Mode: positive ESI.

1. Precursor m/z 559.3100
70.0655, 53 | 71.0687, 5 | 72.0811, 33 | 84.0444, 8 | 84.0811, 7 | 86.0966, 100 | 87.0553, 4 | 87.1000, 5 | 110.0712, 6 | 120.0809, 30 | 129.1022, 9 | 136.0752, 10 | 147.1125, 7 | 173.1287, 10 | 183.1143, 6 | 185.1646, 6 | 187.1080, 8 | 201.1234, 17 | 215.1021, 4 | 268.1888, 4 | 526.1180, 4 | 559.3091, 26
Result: Low-mass fragments fit 86.0966 C5H12N+, 72.0811 C4H10N+, 70.0655 C4H8N+. Observed at 204 s.

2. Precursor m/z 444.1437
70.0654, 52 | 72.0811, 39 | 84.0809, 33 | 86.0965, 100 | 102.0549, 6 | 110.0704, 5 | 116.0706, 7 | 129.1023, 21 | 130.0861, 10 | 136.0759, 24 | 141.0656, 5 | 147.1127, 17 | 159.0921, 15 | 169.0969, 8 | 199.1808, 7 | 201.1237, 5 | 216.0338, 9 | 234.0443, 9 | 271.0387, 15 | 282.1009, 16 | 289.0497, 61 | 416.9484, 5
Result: Low-mass fragments fit 86.0965 C5H12N+, 72.0811 C4H10N+, 70.0654 C4H8N+. Tentative formulas, best first: C18H26N3O8S+ (97% of fragment height). Observed at 157 s.

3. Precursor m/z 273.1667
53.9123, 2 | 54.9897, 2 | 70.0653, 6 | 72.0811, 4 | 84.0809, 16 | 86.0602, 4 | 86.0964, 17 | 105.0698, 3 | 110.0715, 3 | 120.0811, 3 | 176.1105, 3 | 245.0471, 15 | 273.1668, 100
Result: Low-mass fragments fit 86.0964 C5H12N+, 72.0811 C4H10N+, 70.0653 C4H8N+. Observed at 177 s.

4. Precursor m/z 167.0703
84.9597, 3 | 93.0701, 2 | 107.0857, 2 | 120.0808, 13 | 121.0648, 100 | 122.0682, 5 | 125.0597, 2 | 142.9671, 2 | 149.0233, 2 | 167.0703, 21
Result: Precursor loses CH2O2 to 121.0648. Low-mass fragments fit 121.0648 C8H9O+. Tentative formulas, best first: C9H11O3+ (57% of fragment height). Top candidate: [M+H]+ of C9H10O3. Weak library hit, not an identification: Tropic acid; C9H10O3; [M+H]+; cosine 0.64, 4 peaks. Observed at 204 s.

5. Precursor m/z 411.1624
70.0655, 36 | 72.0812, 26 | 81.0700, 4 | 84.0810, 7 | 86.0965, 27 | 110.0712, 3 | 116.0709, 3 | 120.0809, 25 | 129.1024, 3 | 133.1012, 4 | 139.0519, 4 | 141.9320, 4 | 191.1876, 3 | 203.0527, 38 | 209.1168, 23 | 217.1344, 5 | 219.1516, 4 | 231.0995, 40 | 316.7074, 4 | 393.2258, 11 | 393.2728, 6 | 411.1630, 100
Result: Precursor loses C6H12O6 to 231.0995. Low-mass fragments fit 86.0965 C5H12N+, 72.0812 C4H10N+, 70.0655 C4H8N+. Tentative formulas, best first: C16H23N6O7+ (80% of fragment height). Observed at 197 s.

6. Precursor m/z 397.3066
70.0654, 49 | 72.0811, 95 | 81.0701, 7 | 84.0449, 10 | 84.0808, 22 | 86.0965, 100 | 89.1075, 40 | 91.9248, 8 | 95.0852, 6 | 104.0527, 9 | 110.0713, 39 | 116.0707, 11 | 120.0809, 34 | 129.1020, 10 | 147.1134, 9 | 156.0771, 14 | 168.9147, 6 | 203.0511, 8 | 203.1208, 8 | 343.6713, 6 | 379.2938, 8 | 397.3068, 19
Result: Peaks explained: 120.0809 C8H10N+, 89.1075 C4H13N2+, 86.0965 C5H12N+, 84.0808 C5H10N+, 72.0811 C4H10N+, 70.0654 C4H8N+. Tentative composition C22H41N2O4+. Observed at 180 s.

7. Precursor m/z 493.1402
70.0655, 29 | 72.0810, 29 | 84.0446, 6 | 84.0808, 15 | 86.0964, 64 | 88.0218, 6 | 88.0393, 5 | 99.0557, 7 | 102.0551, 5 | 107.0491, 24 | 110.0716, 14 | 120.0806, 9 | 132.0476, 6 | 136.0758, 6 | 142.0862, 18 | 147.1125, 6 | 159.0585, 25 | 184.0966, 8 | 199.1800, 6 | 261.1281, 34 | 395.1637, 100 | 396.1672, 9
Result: Precursor loses H3PO4 to 395.1637. Low-mass fragments fit 86.0964 C5H12N+, 72.0810 C4H10N+, 70.0655 C4H8N+. Observed at 170 s.

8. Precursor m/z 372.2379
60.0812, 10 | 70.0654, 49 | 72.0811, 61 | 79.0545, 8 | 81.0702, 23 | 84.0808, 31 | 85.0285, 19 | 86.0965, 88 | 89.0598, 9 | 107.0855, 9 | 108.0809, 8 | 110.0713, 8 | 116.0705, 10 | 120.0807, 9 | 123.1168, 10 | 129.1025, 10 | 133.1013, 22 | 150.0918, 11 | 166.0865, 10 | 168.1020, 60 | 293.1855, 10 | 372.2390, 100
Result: Tentative formulas, best first: C19H34NO6+ (90% of fragment height). If C19H34NO6+: peaks explained: 168.1020 C9H14NO2+, 133.1013 C10H13+, 85.0285 C4H5O2+, 81.0702 C6H9+. Observed at 188 s.

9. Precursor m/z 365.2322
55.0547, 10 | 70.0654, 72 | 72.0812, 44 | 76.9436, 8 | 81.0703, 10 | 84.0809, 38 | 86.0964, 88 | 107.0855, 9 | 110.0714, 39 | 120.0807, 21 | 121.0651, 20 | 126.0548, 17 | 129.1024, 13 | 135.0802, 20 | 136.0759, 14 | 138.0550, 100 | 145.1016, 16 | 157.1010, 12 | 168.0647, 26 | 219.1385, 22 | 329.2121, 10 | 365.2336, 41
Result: Low-mass fragments fit 86.0964 C5H12N+, 72.0812 C4H10N+, 70.0654 C4H8N+. Observed at 195 s.

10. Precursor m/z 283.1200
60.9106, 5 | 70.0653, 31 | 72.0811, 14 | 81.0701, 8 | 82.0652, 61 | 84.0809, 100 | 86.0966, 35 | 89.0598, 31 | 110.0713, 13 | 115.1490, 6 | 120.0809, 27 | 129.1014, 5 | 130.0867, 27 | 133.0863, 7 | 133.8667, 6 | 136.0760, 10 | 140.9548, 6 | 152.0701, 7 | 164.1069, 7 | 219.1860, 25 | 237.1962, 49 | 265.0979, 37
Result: Low-mass fragments fit 86.0966 C5H12N+, 84.0809 C5H10N+, 82.0652 C5H8N+. Observed at 157 s.

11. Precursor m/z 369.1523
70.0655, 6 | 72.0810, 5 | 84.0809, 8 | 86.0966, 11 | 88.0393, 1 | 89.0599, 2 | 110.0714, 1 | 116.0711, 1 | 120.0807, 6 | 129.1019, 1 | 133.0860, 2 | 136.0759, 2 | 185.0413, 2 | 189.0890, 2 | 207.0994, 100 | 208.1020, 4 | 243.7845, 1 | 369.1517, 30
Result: Precursor loses C6H10O5 to 207.0994. Low-mass fragments fit 120.0807 C8H10N+, 86.0966 C5H12N+, 84.0809 C5H10N+. Observed at 169 s.

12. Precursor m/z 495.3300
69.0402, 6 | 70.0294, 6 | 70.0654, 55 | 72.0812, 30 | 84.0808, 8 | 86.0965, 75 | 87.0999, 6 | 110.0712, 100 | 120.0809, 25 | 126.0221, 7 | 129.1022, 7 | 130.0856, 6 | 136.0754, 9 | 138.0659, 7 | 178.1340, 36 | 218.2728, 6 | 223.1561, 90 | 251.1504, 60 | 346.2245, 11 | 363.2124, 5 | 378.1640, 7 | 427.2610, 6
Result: C24H43N6O5+; most likely C24H42N6O5 as [M+H]+. No structure assigned. Observed at 193 s.

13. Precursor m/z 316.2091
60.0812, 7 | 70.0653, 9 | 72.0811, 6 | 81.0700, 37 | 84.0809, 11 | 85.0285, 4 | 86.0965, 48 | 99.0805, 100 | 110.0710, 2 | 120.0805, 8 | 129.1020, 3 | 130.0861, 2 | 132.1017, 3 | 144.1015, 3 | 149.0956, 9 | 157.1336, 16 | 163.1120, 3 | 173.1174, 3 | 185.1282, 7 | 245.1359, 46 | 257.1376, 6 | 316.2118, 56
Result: Low-mass fragments fit 99.0805 C6H11O+, 86.0965 C5H12N+, 81.0700 C6H9+. Observed at 169 s.

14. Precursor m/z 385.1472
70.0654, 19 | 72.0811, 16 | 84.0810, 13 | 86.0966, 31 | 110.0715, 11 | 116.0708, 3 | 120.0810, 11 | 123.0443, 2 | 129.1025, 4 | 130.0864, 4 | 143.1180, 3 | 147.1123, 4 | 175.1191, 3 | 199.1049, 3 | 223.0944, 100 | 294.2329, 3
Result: Precursor loses C6H10O5 to 223.0944. Low-mass fragments fit 86.0966 C5H12N+, 72.0811 C4H10N+, 70.0654 C4H8N+. Observed at 177 s.

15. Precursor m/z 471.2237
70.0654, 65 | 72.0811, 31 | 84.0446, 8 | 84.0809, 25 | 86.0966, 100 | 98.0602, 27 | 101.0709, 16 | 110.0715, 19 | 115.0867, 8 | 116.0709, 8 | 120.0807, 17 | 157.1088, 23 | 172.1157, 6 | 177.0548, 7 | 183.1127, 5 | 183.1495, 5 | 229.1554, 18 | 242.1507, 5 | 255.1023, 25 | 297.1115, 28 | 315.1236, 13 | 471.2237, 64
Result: Low-mass fragments fit 86.0966 C5H12N+, 72.0811 C4H10N+, 70.0654 C4H8N+. Tentative formulas, best first: C24H31N4O6+ (97% of fragment height). Observed at 181 s.

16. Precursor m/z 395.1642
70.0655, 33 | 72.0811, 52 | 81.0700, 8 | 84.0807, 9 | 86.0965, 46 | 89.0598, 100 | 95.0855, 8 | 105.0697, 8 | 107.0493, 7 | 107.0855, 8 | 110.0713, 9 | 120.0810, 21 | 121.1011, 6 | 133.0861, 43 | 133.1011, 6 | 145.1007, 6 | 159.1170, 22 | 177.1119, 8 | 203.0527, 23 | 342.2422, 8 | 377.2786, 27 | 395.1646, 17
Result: C19H27N2O5S+; most likely C19H28N2O6S as [M+H-H2O]+. No structure assigned. This scan alone may not settle the call. Observed at 196 s.
Chance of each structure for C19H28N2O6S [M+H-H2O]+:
- CC(C)(CO)C(O)C(=O)NCCC(=O)NCCSC(=O)Cc1ccc(O)cc1 (in silico): 14%
- other: 86%

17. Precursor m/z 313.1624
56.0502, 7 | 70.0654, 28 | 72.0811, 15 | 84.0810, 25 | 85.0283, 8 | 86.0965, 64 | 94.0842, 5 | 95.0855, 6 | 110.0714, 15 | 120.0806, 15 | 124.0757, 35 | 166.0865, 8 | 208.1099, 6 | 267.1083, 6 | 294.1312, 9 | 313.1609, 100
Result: Low-mass fragments fit 124.0757 C7H10NO+, 86.0965 C5H12N+, 70.0654 C4H8N+. Observed at 190 s.

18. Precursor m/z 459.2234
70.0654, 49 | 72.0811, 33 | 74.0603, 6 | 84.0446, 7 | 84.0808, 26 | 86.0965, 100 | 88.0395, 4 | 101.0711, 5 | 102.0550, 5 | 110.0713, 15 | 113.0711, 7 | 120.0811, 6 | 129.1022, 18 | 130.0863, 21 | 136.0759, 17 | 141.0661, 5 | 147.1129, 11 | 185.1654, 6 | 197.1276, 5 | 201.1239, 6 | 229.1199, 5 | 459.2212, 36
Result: Low-mass fragments fit 86.0965 C5H12N+, 72.0811 C4H10N+, 70.0654 C4H8N+. Tentative formulas, best first: C23H31N4O6+ (100% of fragment height). Observed at 159 s.

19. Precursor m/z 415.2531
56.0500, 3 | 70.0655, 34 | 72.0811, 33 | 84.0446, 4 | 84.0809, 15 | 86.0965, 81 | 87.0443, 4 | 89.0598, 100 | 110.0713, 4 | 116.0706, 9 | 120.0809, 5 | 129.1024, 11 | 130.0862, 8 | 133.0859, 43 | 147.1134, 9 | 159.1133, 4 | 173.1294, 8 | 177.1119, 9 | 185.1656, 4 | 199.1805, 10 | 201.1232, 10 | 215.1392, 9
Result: Low-mass fragments fit 89.0598 C4H9O2+, 86.0965 C5H12N+, 70.0655 C4H8N+. Observed at 158 s.

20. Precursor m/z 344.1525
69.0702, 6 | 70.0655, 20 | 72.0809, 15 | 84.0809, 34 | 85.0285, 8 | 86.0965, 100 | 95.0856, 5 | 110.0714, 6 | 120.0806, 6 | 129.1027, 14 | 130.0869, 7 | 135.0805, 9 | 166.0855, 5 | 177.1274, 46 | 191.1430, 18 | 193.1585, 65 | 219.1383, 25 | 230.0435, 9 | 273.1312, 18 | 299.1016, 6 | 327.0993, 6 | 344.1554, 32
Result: Low-mass fragments fit 86.0965 C5H12N+, 84.0809 C5H10N+, 70.0655 C4H8N+. Observed at 196 s.

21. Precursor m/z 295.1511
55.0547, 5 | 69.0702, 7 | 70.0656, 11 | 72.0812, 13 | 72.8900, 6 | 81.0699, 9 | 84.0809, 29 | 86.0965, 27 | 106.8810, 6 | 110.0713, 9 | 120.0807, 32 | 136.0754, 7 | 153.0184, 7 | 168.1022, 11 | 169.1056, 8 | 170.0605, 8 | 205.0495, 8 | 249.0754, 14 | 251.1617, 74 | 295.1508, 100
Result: Precursor loses CO2 to 251.1617. Low-mass fragments fit 120.0807 C8H10N+, 86.0965 C5H12N+, 84.0809 C5H10N+. Tentative formulas, best first: C12H19N6O3+ (75% of fragment height). Observed at 189 s.

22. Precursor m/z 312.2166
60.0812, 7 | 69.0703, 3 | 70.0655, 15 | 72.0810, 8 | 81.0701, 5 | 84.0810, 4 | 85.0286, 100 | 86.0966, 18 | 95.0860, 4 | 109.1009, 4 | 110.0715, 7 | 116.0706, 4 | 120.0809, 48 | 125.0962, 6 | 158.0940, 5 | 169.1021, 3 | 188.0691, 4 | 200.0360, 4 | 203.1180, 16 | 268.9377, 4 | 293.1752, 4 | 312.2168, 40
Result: Assigned ions: 120.0809 C8H10N+, 86.0966 C5H12N+, 85.0286 C4H5O2+, 70.0655 C4H8N+. Tentative composition C17H30NO4+. Class: Fatty Acyls. Observed at 183 s.

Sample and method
Organism or sample type: Mus musculus
Instrument: Q Exactive
Study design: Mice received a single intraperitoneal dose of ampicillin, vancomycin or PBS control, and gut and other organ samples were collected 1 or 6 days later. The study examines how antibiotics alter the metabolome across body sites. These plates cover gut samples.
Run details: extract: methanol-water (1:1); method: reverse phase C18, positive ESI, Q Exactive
Project: ABX 3D Mouse Plates 1-16
